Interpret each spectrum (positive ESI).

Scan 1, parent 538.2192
Tall [over 40%]:
166.086 [C9H12NO2+] / 506.194 [C27H28N3O7+ (loss of CH4O)]
Medium [10 to 40%]:
138.091 [C8H12NO+] / 325.118 [C18H17N2O4+] / 341.112 [C18H17N2O5+] / 353.112 [C19H17N2O5+]
Short [up to 10%]:
204.066 [C11H10NO3+] / 273.124 [C15H17N2O3+] / 278.066 [C13H12NO6+] / 297.121 / 309.123 [C18H17N2O3+] / 335.102 [C19H15N2O4+] / 340.107 / 460.185 / 465.189 / 478.195 [C26H28N3O6+ (loss of C2H4O2)] / 488.181 [C27H26N3O6+ (loss of CH6O2)]
Assignment: C28H32N3O8+; most likely C28H31N3O8 as [M+H]+. No structure assigned. RT = 327 s

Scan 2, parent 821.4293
Tall [over 40%]:
173.042 [C5H10NaO5+] / 331.064 [C11H16NaO10+] / 821.428 [precursor]
Medium [10 to 40%]:
513.355
Assignment: Tentative composition C41H66NaO15+. RT = 319 s

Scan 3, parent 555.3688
Tall [over 40%]:
203.179 [C15H23+] / 245.153 [C16H21O2+] / 435.326 [C30H43O2+]
Medium [10 to 40%]:
95.086 [C7H11+] / 107.086 [C8H11+] / 109.101 [C8H13+] / 119.086 [C9H11+] / 121.102 / 123.117 [C9H15+] / 133.101 [C10H13+] / 135.117 / 137.133 [C10H17+] / 189.164 [C14H21+] / 191.179 [C14H23+] / 201.164 [C15H21+] / 215.143 [C15H19O+] / 227.143 [C16H19O+] / 263.162 / 305.172 / 417.315 [C30H41O+] / 495.345 [C32H47O4+ (loss of C2H4O2)] / 555.365 [precursor]
Assignment: C34H51O6+; most likely C34H50O6 as [M+H]+. No structure assigned. RT = 321 s.
Ranked candidates for C34H50O6 [M+H]+: CC(=O)OCC12CCC3(C)C(CCC4C5(C)CCC(OC(C)=O)C(C)(C)C5CCC43C)C1=C(C(C)C)C(=O)C2=O, p=10%; other, p=90%

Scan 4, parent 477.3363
Tall [over 40%]:
189.164 [C14H21+] / 417.315 [C30H41O+ (loss of C2H4O2)]
Medium [10 to 40%]:
81.071 [C6H9+] / 95.086 [C7H11+] / 121.101 / 135.117 / 137.132 [C10H17+] / 147.117 [C11H15+] / 149.133 [C11H17+] / 173.132 [C13H17+] / 175.148 [C13H19+] / 187.149 [C14H19+] / 199.149 [C15H19+] / 201.164 [C15H21+] / 203.178 / 213.128 [C15H17O+] / 215.143 [C15H19O+] / 215.179 [C16H23+] / 227.143 [C16H19O+] / 389.322 [C29H41+ (loss of C3H4O3)] / 399.305 [C30H39+ (loss of C2H6O3)] / 405.314 [C29H41O+ (loss of C3H4O2)]
Assignment: Tentative composition C32H45O3+. RT = 311 s

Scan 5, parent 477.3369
Tall [over 40%]:
189.164 [C14H21+] / 417.315 [C30H41O+ (loss of C2H4O2)] / 477.340 [precursor]
Medium [10 to 40%]:
81.071 [C6H9+] / 95.086 [C7H11+] / 107.086 [C8H11+] / 109.102 [C8H13+] / 119.086 [C9H11+] / 121.101 / 135.116 / 137.133 [C10H17+] / 147.117 [C11H15+] / 175.148 [C13H19+] / 185.133 [C14H17+] / 187.148 [C14H19+] / 191.180 [C14H23+] / 199.148 [C15H19+] / 201.163 [C15H21+] / 227.143 [C16H19O+] / 389.322 [C29H41+ (loss of C3H4O3)] / 399.303 [C30H39+ (loss of C2H6O3)] / 405.316 [C29H41O+ (loss of C3H4O2)]
Assignment: Tentative composition C32H45O3+. RT = 322 s

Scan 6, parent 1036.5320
Tall [over 40%]:
435.325 [C30H43O2+] / 453.336 [C30H45O3+] / 513.359 [C32H49O5+]
Medium [10 to 40%]:
85.029 [C4H5O2+] / 97.029 [C5H5O2+] / 141.018 [C6H5O4+] / 145.049 [C6H9O4+] / 189.164 [C14H21+] / 191.179 [C14H23+] / 245.153 [C16H21O2+] / 263.164 [C16H23O3+] / 407.331 [C29H43O+] / 417.315 [C30H41O+] / 471.348 [C30H47O4+] / 477.335 [C32H45O3+] / 495.348 [C32H47O4+]
Short [up to 10%]:
123.117 [C9H15+] / 127.039 [C6H7O3+] / 133.049 / 149.132 [C11H17+] / 163.060 [C6H11O5+] / 389.322 [C29H41+]
Assignment: [M+NH4]+ of C49H78O22; a weak lead is CC(=O)OC1C(O)C2(CO)C(CC1(C)C)C1=CCC3C4(C)CCC(OC5OC(C(=O)O)C(O)C(OC6OCC(O)C(O)C6O)C5OC5OC(CO)C(O)C(O)C5O)C(C)(C)C4CCC3(C)C1(C)C(O)C2O or something close to it. RT = 311 s.
Ranked candidates for C49H78O22 [M+NH4]+: CC(=O)OC1C(O)C2(CO)C(CC1(C)C)C1=CCC3C4(C)CCC(OC5OC(C(=O)O)C(O)C(OC6OCC(O)C(O)C6O)C5OC5OC(CO)C(O)C(O)C5O)C(C)(C)C4CCC3(C)C1(C)C(O)C2O, p=26%; other, p=74%

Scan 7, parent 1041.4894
Tall [over 40%]:
493.116 [C17H26NaO15+] / 571.361 / 1041.488 [precursor]
Medium [10 to 40%]:
299.074 [C11H16NaO8+] / 343.063 [C12H16NaO10+]
Short [up to 10%]:
173.042 [C5H10NaO5+] / 269.062 [C10H14NaO7+] / 281.063 [C11H14NaO7+]
Assignment: C49H78NaO22+; most likely C49H78O22 as [M+Na]+. No structure assigned. RT = 331 s

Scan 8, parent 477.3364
Tall [over 40%]:
189.164 [C14H21+] / 417.315 [C30H41O+ (loss of C2H4O2)]
Medium [10 to 40%]:
81.071 [C6H9+] / 95.086 [C7H11+] / 109.101 [C8H13+] / 119.086 [C9H11+] / 121.101 / 135.117 / 175.148 [C13H19+] / 187.148 [C14H19+] / 199.148 [C15H19+] / 201.164 [C15H21+] / 203.180 [C15H23+] / 213.127 [C15H17O+] / 215.143 [C15H19O+] / 215.179 [C16H23+] / 227.143 [C16H19O+] / 229.159 [C16H21O+] / 389.321 [C29H41+ (loss of C3H4O3)] / 399.306 [C30H39+ (loss of C2H6O3)] / 405.315 [C29H41O+ (loss of C3H4O2)] / 477.338 [precursor]
Assignment: Tentative composition C32H45O3+. RT = 329 s

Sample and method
Organism or sample type: Eryngium yuccifolium
Mass spectrometer: Orbitrap Fusion
Setting: botanical garden, adult live plants
Material: stem
Data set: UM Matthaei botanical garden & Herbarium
Tags: Plant peptides
